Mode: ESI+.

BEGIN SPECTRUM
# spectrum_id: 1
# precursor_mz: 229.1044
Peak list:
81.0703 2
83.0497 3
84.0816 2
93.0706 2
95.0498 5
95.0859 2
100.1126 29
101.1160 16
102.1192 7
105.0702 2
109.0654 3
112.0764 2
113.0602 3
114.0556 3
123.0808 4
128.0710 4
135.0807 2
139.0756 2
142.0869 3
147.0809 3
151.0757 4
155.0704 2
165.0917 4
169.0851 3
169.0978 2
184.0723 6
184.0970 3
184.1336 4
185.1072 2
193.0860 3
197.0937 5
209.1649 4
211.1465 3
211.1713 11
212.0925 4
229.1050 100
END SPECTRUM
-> Best ion formula, uncertain: C9H18NaO5+. This spectrum alone may not be enough to confirm it. RT = 174 s

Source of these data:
Source given for the study: environmental samples
MS platform: Q Exactive
Sample: method: acidic mobile phase; setting: surface seawater, pier; material: seawater dissolved organic matter
Dataset: 2D-DOM I
